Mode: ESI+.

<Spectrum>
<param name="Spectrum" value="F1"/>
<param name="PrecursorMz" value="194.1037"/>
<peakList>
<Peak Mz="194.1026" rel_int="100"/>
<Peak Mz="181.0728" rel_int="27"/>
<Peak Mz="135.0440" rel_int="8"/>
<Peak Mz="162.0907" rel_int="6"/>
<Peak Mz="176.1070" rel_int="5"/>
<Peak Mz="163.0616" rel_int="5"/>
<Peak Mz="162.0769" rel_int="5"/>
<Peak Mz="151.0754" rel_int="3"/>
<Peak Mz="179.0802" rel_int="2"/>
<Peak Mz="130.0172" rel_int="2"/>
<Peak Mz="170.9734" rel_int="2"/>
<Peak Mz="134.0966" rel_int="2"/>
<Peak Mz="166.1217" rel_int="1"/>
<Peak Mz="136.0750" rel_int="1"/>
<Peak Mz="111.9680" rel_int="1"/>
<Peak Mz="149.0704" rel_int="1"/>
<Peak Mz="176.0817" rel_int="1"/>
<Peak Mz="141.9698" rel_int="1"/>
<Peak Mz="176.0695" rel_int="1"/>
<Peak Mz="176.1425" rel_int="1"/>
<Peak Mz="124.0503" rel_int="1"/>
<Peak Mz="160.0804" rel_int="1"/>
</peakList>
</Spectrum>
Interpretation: Tentative composition C8H12N5O+. The call may need more than this one scan. Retention 2.6 min.

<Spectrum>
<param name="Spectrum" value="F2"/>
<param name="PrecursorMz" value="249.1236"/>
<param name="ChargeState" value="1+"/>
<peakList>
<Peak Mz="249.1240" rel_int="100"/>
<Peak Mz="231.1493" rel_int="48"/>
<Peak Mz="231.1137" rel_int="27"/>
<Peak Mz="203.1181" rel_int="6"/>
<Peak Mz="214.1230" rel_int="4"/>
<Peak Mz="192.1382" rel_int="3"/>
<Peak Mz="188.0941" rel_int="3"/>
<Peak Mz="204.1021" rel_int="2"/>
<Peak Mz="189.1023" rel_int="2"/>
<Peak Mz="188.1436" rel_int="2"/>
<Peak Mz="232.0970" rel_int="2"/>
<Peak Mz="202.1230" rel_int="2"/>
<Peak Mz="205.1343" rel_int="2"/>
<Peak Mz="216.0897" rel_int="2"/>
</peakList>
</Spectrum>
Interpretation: Tentative composition C13H17N2O3+. Retention 2.6 min.

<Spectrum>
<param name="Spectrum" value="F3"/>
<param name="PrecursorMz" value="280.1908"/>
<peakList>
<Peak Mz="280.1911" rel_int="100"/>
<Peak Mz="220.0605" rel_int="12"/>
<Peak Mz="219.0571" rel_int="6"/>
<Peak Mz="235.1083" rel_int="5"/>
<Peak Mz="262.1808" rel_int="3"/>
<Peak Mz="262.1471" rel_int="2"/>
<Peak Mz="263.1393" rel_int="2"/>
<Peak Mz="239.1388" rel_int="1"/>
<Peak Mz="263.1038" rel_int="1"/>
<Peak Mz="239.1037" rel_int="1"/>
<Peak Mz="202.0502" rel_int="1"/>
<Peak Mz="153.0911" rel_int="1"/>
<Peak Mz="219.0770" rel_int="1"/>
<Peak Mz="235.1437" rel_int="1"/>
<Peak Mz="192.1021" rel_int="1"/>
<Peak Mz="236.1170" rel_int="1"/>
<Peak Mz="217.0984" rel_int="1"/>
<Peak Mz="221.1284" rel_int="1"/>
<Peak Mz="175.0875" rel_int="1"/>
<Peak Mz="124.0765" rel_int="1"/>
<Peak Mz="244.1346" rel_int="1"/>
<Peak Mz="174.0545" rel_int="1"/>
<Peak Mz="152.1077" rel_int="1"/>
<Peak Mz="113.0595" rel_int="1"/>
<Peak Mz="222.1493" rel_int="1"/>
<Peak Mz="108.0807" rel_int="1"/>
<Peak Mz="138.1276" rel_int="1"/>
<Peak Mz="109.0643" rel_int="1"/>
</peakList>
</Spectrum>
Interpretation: Probably not a sample metabolite as such: calcium adduct ion, CaC10H30N3O3+. (p = 0.53). Retention 2.6 min.

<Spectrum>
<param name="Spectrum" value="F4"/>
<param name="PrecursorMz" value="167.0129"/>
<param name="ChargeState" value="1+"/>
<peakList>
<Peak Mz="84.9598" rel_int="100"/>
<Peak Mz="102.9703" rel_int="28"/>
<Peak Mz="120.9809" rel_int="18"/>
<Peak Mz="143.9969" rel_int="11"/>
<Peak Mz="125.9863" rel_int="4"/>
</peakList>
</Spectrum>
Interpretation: Reads as inorganic or metal-containing ion. (p = 0.80). Retention 2.5 min.

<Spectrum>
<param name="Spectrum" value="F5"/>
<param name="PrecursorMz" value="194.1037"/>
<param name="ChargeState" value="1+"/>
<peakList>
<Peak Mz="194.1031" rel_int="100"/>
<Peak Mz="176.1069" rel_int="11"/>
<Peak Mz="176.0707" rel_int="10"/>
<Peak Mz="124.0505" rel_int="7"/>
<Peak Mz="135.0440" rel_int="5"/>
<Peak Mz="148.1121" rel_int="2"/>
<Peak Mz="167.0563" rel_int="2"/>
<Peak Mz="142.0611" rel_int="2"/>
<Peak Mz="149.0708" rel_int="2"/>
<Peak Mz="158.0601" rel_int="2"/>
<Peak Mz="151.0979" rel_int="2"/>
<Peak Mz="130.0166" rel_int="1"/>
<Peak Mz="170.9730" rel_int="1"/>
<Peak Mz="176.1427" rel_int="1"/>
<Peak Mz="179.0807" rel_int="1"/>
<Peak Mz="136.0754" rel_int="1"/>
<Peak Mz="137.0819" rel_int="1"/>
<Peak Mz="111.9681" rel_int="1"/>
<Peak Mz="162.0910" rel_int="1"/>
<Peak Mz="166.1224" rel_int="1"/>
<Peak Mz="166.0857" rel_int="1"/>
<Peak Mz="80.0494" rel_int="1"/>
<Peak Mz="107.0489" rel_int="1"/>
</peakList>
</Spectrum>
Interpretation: Ion formula C8H12N5O+; adduct and structure open. This scan alone may not settle the call. Retention 2.4 min.

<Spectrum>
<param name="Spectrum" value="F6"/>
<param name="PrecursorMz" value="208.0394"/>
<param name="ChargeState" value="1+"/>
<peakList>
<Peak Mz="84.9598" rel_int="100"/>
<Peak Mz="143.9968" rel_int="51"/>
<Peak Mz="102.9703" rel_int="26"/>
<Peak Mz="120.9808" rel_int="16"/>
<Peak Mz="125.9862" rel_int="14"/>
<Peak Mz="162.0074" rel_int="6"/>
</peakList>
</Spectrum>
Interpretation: Probably not a sample metabolite as such: calcium adduct ion, CaC7H10N3O2+. (p = 0.80). Retention 2.5 min.

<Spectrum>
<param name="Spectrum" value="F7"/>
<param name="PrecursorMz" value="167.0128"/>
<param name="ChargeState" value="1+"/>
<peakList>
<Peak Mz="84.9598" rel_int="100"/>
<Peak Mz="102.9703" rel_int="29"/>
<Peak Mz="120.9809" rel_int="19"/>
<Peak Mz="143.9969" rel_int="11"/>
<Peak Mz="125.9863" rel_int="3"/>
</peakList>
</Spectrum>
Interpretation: Reads as inorganic or metal-containing ion. (p = 0.80). Retention 2.4 min.

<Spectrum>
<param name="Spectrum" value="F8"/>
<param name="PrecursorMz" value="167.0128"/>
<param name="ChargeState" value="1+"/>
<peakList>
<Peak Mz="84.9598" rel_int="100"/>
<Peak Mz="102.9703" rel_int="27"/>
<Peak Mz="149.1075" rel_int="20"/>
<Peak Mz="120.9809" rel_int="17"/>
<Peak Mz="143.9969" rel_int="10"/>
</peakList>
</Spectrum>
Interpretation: Reads as inorganic or metal-containing ion. (p = 0.80). Retention 2.6 min.

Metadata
Source given for the study: environmental samples
MS platform: Q Exactive
Method: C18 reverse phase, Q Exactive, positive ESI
Extract: solid phase extraction (PPL), methanol
Material: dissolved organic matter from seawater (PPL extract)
Title: Lab ETNP 2017 and 2018
Tags: DOM, marine metabolomes
